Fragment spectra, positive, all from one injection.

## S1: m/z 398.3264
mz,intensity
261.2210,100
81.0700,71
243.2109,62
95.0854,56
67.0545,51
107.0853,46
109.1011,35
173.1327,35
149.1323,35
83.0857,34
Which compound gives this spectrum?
Tentative composition C23H44NO4+. Retention time: 336 s.

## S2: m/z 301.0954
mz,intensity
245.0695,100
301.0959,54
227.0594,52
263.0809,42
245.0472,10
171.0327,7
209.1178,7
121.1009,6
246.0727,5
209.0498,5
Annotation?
Reads as metal adduct ion. Retention time: 187 s.

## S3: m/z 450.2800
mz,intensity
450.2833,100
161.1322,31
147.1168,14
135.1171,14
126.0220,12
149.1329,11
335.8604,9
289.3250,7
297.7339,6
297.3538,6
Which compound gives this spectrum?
Low-mass fragments fit 161.1322 C12H17+, 149.1329 C11H17+, 147.1168 C11H15+, 135.1171 C10H15+. Formula: undetermined. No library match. Retention time: 238 s.

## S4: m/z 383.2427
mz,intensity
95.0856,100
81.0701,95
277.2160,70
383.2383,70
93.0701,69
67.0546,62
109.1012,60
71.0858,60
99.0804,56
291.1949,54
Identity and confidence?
Low-mass fragments fit 109.1012 C8H13+, 95.0856 C7H11+, 93.0701 C7H9+, 81.0701 C6H9+, 67.0546 C5H7+. Tentative formulas, best first: C21H35O6+ (100% of fragment height). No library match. Retention time: 276 s.

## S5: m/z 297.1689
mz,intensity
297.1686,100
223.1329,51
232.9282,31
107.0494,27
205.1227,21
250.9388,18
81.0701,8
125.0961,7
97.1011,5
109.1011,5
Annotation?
Low-mass fragments fit 125.0961 C8H13O+, 109.1011 C8H13+, 107.0494 C7H7O+, 97.1011 C7H13+, 81.0701 C6H9+. Formula: undetermined. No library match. Retention time: 272 s.

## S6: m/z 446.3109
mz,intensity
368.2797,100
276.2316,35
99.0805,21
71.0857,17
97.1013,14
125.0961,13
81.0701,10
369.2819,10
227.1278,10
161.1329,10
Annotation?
Tentative composition C23H44NO7+. This ion alone may not settle the call. Retention time: 233 s.

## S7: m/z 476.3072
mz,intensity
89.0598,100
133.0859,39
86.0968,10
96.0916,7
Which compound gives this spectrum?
[M+NH4]+ of C20H42O11, probably decaethylene glycol, OCCOCCOCCOCCOCCOCCOCCOCCOCCOCCO. Retention time: 166 s.
Possible structures for C20H42O11 [M+NH4]+ (probability): decaethylene glycol, OCCOCCOCCOCCOCCOCCOCCOCCOCCOCCO (89%) | other (11%)

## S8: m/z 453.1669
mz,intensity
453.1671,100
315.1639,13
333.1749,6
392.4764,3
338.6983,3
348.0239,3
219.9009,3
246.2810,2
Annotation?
Tentative composition C24H30KO6+. This ion alone may not settle the call. Retention time: 333 s.

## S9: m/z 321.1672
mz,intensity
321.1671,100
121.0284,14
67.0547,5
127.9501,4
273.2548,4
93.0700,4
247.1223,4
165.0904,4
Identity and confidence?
Tentative composition C16H26NaO5+. Retention time: 273 s.

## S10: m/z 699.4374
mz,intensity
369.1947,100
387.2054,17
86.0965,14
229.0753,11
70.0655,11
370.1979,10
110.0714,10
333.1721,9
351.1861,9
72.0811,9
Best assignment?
Low-mass fragments fit 110.0714 C5H8N3+, 86.0965 C5H12N+, 72.0811 C4H10N+, 70.0655 C4H8N+. Formula: undetermined. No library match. Retention time: 264 s.

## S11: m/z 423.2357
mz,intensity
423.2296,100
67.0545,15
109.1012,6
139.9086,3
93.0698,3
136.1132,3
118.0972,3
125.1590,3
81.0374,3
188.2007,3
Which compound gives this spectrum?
Low-mass fragments fit 118.0972 C4H12N3O+, 109.1012 C8H13+, 93.0698 C7H9+, 67.0545 C5H7+. Formula: undetermined. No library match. Retention time: 330 s.

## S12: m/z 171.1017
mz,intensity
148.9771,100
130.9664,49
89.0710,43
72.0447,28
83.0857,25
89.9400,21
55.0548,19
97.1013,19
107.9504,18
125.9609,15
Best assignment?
Neutral losses: C2H2O3 to 97.1013. Main product ions: 97.1013 C7H13+, 83.0857 C6H11+, 55.0548 C4H7+. Composition C9H15O3+; not identified further. Much of the strong signal is not assigned to this ion. Retention time: 187 s.

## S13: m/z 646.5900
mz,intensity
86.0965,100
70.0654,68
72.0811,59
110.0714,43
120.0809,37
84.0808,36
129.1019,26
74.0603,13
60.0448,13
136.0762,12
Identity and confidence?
Low-mass fragments fit 120.0809 C8H10N+, 110.0714 C5H8N3+, 86.0965 C5H12N+, 72.0811 C4H10N+, 70.0654 C4H8N+. Possible markers: 120.0809 (phenylalanine immonium), 110.0714 (histidine immonium), 86.0965 (leucine or isoleucine immonium). Tentative formulas, best first: C45H76NO+ (69% of fragment height); C38H81NO4P+ (71% of fragment height). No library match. Retention time: 266 s.

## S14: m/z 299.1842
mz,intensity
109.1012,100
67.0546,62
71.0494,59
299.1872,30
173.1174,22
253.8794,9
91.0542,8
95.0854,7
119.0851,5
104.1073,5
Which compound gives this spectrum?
Low-mass fragments fit 173.1174 C9H17O3+, 109.1012 C8H13+, 91.0542 C7H7+, 71.0494 C4H7O+, 67.0546 C5H7+. Tentative formulas, best first: C16H27O5+ (77% of fragment height). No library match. Retention time: 296 s.

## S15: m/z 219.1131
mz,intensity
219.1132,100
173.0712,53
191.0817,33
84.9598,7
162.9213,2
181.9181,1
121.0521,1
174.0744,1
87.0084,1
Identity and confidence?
Neutral losses: C2H4 to 191.0817, C2H6O to 173.0712. Tentative composition C12H15N2O2+. Retention time: 136 s.

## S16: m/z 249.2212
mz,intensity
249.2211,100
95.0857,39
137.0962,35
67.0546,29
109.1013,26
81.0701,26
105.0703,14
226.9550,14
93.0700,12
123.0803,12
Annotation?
Composition C17H29O+; not identified further. This scan alone may not settle the call. Retention time: 266 s.

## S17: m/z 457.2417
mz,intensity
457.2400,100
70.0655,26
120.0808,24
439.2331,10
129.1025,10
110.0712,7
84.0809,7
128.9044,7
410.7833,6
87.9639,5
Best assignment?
Low-mass fragments fit 129.1025 C6H13N2O+, 120.0808 C8H10N+, 110.0712 C5H8N3+, 84.0809 C5H10N+, 70.0655 C4H8N+. Possible markers: 120.0808 (phenylalanine immonium), 110.0712 (histidine immonium), 84.0809 (lysine or pipecolate immonium). Tentative formulas, best first: C22H34N4NaO5+ (75% of fragment height). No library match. Retention time: 188 s.

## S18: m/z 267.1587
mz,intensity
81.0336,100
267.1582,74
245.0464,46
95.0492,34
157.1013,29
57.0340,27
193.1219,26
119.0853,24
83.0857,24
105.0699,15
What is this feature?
C15H23O4+; most likely C15H22O4 as [M+H]+. No structure assigned. Retention time: 205 s.
Possible structures for C15H22O4 [M+H]+ (probability): O=C(CCCCCCCc1ccco1)OCC1CO1 (in silico) (14%) | other (86%)

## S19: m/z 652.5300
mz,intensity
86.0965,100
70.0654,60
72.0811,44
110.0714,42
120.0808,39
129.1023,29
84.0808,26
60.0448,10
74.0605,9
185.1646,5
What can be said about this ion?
Low-mass fragments fit 120.0808 C8H10N+, 110.0714 C5H8N3+, 86.0965 C5H12N+, 72.0811 C4H10N+, 70.0654 C4H8N+. Possible markers: 120.0808 (phenylalanine immonium), 110.0714 (histidine immonium), 86.0965 (leucine or isoleucine immonium). Formula: undetermined. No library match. Retention time: 273 s.

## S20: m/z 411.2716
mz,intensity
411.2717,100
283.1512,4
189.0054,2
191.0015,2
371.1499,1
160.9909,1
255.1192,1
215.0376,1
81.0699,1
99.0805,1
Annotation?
Low-mass fragments fit 99.0805 C6H11O+, 81.0699 C6H9+. Formula: undetermined. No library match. Retention time: 335 s.

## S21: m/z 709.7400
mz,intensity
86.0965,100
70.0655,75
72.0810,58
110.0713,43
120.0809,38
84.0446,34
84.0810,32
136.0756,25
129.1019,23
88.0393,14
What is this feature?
Low-mass fragments fit 120.0809 C8H10N+, 110.0713 C5H8N3+, 86.0965 C5H12N+, 72.0810 C4H10N+, 70.0655 C4H8N+. Possible markers: 120.0809 (phenylalanine immonium), 110.0713 (histidine immonium), 86.0965 (leucine or isoleucine immonium). Formula: undetermined. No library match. Retention time: 278 s.

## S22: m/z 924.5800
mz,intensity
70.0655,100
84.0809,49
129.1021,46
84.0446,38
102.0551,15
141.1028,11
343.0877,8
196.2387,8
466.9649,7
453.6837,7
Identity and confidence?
Low-mass fragments fit 129.1021 C6H13N2O+, 102.0551 C4H8NO2+, 84.0809 C5H10N+, 84.0446 C4H6NO+, 70.0655 C4H8N+. Possible markers: 84.0809 (lysine or pipecolate immonium), 84.0446 (glutamate or glutamine fragment), 70.0655 (proline immonium). Formula: undetermined. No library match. Retention time: 180 s.

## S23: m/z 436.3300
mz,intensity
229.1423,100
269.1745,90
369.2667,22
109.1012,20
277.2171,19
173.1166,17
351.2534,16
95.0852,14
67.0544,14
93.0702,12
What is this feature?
Low-mass fragments fit 109.1012 C8H13+, 95.0852 C7H11+, 93.0702 C7H9+, 67.0544 C5H7+. Formula: undetermined. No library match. Retention time: 250 s.

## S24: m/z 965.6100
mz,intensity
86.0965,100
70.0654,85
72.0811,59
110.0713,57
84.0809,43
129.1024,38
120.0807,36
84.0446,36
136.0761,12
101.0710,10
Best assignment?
Low-mass fragments fit 110.0713 C5H8N3+, 86.0965 C5H12N+, 84.0809 C5H10N+, 72.0811 C4H10N+, 70.0654 C4H8N+. Possible markers: 110.0713 (histidine immonium), 86.0965 (leucine or isoleucine immonium), 84.0809 (lysine or pipecolate immonium). Formula: undetermined. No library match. Retention time: 283 s.

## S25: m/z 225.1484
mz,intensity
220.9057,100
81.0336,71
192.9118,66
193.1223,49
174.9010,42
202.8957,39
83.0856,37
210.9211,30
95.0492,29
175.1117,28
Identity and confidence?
Neutral losses: CH4O to 193.1223. C13H21O3+; most likely C13H20O3 as [M+H]+. No structure assigned. Retention time: 331 s.
Possible structures for C13H20O3 [M+H]+ (probability): methyl 8-(furan-2-yl)octanoate, COC(=O)CCCCCCCc1ccco1 (28%) | 1-(furan-2-yl)-6-methoxy-6-methylheptan-3-one, COC(C)(C)CCC(=O)CCc1ccco1 (4%) | other (68%)

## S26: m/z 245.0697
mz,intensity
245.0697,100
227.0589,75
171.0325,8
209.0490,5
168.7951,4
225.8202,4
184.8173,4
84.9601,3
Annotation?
Reads as metal adduct ion. Retention time: 193 s.

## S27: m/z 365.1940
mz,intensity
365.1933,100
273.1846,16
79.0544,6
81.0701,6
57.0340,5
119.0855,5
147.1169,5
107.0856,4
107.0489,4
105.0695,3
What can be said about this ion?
Low-mass fragments fit 147.1169 C11H15+, 119.0855 C9H11+, 81.0701 C6H9+, 79.0544 C6H7+, 57.0340 C3H5O+. Formula: undetermined. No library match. Retention time: 231 s.

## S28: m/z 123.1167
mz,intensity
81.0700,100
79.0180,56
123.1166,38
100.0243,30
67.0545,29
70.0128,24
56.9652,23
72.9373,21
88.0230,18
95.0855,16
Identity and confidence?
Neutral losses: C2H4 to 95.0855, C3H6 to 81.0700, C4H8 to 67.0545. Assigned ions: 95.0855 C7H11+, 81.0700 C6H9+, 67.0545 C5H7+. Composition C9H15+; not identified further. Retention time: 297 s.

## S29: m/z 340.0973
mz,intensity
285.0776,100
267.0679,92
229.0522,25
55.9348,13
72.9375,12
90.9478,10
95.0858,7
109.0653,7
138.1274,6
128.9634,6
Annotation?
Low-mass fragments fit 138.1274 C9H16N+, 109.0653 C7H9O+, 95.0858 C7H11+. Tentative formulas, best first: C22H14NO3+ (63% of fragment height). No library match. Retention time: 251 s.

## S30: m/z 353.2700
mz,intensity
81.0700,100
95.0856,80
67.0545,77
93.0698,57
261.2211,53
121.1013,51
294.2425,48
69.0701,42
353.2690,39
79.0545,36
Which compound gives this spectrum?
A weak lead: MG 18:3, C21H36O4, [M+H]+. Retention time: 289 s.

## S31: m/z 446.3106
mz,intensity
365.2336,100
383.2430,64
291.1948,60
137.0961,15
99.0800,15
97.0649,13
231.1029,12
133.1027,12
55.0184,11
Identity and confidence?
Tentative composition C23H44NO7+. This ion alone may not settle the call. Retention time: 288 s.

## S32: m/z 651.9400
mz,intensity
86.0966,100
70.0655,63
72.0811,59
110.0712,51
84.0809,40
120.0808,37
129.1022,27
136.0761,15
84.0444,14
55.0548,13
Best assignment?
Low-mass fragments fit 110.0712 C5H8N3+, 86.0966 C5H12N+, 84.0809 C5H10N+, 72.0811 C4H10N+, 70.0655 C4H8N+. Possible markers: 110.0712 (histidine immonium), 86.0966 (leucine or isoleucine immonium), 84.0809 (lysine or pipecolate immonium). Formula: undetermined. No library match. Retention time: 279 s.

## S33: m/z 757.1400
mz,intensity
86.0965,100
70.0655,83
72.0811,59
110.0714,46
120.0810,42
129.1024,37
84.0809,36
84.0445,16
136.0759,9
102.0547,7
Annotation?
Low-mass fragments fit 120.0810 C8H10N+, 110.0714 C5H8N3+, 86.0965 C5H12N+, 72.0811 C4H10N+, 70.0655 C4H8N+. Possible markers: 120.0810 (phenylalanine immonium), 110.0714 (histidine immonium), 86.0965 (leucine or isoleucine immonium). Tentative formulas, best first: C20H34N6O23P+ (97% of fragment height). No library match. Retention time: 276 s.

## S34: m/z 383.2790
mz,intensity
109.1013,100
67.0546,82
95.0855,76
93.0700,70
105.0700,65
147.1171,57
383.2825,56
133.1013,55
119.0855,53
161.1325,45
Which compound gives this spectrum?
Low-mass fragments fit 109.1013 C8H13+, 105.0700 C8H9+, 95.0855 C7H11+, 93.0700 C7H9+, 67.0546 C5H7+. Tentative formulas, best first: C22H39O5+ (87% of fragment height). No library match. Retention time: 323 s.

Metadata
Sample origin: Mus musculus
MS platform: Q Exactive
Preparation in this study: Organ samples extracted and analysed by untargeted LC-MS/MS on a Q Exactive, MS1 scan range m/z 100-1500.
Run details: material: heart; sex: female
Data set: ABX 3D Mouse Plates 22-28
Keywords: 3DMouse
